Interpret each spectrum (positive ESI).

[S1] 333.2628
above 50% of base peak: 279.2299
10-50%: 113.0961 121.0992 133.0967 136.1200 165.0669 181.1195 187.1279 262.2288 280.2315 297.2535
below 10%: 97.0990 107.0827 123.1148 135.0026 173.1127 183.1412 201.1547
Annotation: Tentative composition C18H37O5+. Retention 4.8 min.

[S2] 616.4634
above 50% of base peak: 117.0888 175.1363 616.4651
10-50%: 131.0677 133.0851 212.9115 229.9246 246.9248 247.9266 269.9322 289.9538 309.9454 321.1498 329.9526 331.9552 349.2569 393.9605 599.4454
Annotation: Tentative composition C30H66NO11+. This scan alone may not settle the call. Much of the strong signal is not assigned to this ion. Retention 5.0 min.

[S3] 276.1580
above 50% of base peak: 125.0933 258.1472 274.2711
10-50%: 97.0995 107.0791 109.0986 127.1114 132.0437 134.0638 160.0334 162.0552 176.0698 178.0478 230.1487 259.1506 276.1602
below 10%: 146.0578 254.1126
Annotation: Tentative composition C16H22NO3+. This scan alone may not settle the call. Much of the strong signal is not assigned to this ion. Retention 4.9 min.

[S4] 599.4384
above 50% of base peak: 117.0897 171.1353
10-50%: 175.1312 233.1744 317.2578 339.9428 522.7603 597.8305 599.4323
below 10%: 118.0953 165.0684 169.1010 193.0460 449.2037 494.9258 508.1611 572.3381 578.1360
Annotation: Ion formula C30H63O11+; adduct and structure open. This scan alone may not settle the call. Retention 5.1 min.

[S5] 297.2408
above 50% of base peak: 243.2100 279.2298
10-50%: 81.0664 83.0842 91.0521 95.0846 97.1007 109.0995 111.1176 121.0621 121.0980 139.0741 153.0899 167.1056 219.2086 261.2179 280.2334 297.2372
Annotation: Tentative composition C18H33O3+. Retention 5.1 min.

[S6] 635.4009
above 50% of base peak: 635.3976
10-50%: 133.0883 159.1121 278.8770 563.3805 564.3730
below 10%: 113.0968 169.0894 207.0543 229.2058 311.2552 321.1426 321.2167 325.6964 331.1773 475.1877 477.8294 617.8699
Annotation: By mass alone: 113.0968 C7H13O+. No confident formula. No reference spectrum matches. Retention 5.1 min.

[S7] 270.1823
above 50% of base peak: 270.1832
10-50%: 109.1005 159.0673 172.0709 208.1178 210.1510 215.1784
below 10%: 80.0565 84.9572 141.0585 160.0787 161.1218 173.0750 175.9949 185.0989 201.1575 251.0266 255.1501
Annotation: By mass alone: 172.0709 C6H10N3O3+, 109.1005 C8H13+. No confident formula. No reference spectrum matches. Retention 5.0 min.

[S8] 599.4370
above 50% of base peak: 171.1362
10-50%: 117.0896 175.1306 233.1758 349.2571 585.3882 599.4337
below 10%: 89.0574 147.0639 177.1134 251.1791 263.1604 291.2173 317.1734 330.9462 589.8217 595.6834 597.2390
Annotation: Ion formula C30H63O11+; adduct and structure open. This scan alone may not settle the call. Much of the strong signal is not assigned to this ion. Retention 5.0 min.

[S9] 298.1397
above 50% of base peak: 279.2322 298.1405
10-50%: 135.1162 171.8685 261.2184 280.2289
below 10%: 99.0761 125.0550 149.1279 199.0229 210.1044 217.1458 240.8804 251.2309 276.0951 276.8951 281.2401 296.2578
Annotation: Tentative composition C16H21NNaO3+. This ion alone may not settle the call. Much of the strong signal is not assigned to this ion. Retention 4.9 min.

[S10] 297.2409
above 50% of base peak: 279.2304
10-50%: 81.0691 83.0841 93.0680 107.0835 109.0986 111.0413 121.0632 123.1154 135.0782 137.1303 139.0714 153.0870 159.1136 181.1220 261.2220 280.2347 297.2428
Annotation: Tentative composition C18H33O3+. Retention 5.1 min.

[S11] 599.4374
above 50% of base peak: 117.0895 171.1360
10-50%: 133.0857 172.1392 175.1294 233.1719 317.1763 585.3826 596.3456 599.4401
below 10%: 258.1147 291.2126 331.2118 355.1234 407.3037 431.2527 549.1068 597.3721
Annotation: Ion formula C30H63O11+; adduct and structure open. This scan alone may not settle the call. Much of the strong signal is not assigned to this ion. Retention 5.1 min.

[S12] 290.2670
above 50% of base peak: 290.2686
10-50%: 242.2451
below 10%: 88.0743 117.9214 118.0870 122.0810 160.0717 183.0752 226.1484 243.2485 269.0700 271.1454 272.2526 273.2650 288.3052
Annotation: Ion formula C16H36NO3+; adduct and structure open. This scan alone may not settle the call. Retention 4.9 min.

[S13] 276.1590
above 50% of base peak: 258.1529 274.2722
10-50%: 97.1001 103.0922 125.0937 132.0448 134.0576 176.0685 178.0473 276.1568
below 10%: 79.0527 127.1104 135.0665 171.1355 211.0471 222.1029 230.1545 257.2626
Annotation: Ion C16H22NO3+, likely [M+H]+ of C16H21NO3; structure open. Much of the strong signal is not assigned to this ion. Retention 4.8 min.

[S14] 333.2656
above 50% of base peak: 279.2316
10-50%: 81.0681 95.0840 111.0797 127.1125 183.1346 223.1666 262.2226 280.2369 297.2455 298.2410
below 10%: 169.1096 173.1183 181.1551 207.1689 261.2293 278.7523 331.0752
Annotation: Ion formula C18H37O5+; adduct and structure open. This scan alone may not settle the call. (p = 0.93). Retention 4.8 min.
Assigned peaks: 111.0797: C7H11O+; 127.1125: C8H15O+; 279.2316: C18H31O2+
Structure candidates for C18H36O5 [M+H]+, most likely first: 0.06 Isophloionolic acid, O=C(O)CCCCCCCC(O)C(O)CCCCCCCCO; 0.04 9,10,12-trihydroxyoctadecanoic acid, CCCCCCC(O)CC(O)C(O)CCCCCCCC(=O)O; 0.04 9,10,13-trihydroxystearic acid, CCCCCC(O)CCC(O)C(O)CCCCCCCC(=O)O; 0.86 something else

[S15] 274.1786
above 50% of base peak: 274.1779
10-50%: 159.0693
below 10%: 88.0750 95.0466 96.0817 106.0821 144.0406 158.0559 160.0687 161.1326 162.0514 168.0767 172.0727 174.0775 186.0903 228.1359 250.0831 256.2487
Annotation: Ion formula C17H24NO2+; adduct and structure open. This scan alone may not settle the call. Retention 5.0 min.

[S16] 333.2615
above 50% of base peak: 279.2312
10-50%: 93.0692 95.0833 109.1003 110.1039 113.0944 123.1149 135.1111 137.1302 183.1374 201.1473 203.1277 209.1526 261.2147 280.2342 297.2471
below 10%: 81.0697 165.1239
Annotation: Ion C18H37O5+, likely [M+H]+ of C18H36O5; structure open. This scan alone may not settle the call. (p = 0.73). Retention 4.8 min.
Assigned peaks: 81.0697: C6H9+; 93.0692: C7H9+; 109.1003: C8H13+; 183.1374: C11H19O2+; 201.1473: C11H21O3+; 203.1277: C10H19O4+; 279.2312: C18H31O2+
Structure candidates for C18H36O5 [M+H]+, most likely first: 0.11 Isophloionolic acid, O=C(O)CCCCCCCC(O)C(O)CCCCCCCCO; 0.05 9,10,13-trihydroxystearic acid, CCCCCC(O)CCC(O)C(O)CCCCCCCC(=O)O; 0.03 9,10,12-trihydroxyoctadecanoic acid, CCCCCCC(O)CC(O)C(O)CCCCCCCC(=O)O; 0.81 something else

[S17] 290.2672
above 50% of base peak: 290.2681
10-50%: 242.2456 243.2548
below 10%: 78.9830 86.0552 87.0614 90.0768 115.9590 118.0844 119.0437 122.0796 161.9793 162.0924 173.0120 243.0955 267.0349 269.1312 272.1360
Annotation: Ion formula C16H36NO3+; adduct and structure open. This scan alone may not settle the call. Retention 4.9 min.

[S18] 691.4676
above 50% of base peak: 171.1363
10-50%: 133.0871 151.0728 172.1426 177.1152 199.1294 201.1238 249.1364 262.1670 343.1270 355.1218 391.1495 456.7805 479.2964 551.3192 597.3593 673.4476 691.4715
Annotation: Tentative composition C32H68NO14+. What was isolated is the M+1 isotope of that ion. Retention 5.1 min.

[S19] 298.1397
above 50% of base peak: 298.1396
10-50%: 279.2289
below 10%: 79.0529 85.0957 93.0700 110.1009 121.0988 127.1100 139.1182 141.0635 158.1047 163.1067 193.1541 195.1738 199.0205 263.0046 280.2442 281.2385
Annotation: Tentative composition C16H21NNaO3+. This ion alone may not settle the call. Retention 4.9 min.

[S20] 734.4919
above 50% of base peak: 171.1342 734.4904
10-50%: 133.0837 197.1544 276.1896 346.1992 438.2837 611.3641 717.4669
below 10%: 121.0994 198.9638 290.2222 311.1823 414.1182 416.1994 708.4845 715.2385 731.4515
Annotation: Ion formula C34H72NO15+; adduct and structure open. This scan alone may not settle the call. Much of the strong signal is not assigned to this ion. Retention 5.1 min.

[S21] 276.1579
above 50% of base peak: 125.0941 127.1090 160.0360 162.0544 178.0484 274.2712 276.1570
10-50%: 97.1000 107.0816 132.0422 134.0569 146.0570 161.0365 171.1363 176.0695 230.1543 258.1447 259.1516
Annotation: Ion formula C16H22NO3+; adduct and structure open. This scan alone may not settle the call. Retention 4.9 min.

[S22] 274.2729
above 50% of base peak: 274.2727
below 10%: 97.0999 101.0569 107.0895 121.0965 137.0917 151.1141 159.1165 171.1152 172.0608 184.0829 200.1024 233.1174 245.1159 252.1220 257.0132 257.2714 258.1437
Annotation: Tentative composition C16H36NO2+. This scan alone may not settle the call. Retention 4.9 min.

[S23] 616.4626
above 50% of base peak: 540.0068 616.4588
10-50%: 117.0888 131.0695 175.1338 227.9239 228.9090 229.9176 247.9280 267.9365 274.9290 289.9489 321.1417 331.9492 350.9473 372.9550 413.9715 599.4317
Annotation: Tentative composition C30H66NO11+. This scan alone may not settle the call. Much of the strong signal is not assigned to this ion. Retention 5.0 min.

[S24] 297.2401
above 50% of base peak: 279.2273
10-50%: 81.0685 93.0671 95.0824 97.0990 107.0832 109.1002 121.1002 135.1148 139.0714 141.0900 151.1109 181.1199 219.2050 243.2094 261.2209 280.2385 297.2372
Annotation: By mass alone: 121.1002 C9H13+, 109.1002 C8H13+. Formula candidates: C16H34NaO3+ 0.19. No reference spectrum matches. Retention 5.1 min.

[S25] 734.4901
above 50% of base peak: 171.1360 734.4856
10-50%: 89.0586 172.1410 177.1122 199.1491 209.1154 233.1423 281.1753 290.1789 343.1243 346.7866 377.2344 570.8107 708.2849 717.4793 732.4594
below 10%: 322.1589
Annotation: Ion formula C34H72NO15+; adduct and structure open. This scan alone may not settle the call. Retention 5.1 min.

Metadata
Sample origin: Homo sapiens
Mass spectrometer: maXis
Study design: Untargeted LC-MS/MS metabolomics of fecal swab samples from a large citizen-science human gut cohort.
Material: feces
Extract: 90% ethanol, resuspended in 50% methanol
Clinical group: unhealthy (not otherwise specified)
Data set: AmericanGut3K dataset
MassIVE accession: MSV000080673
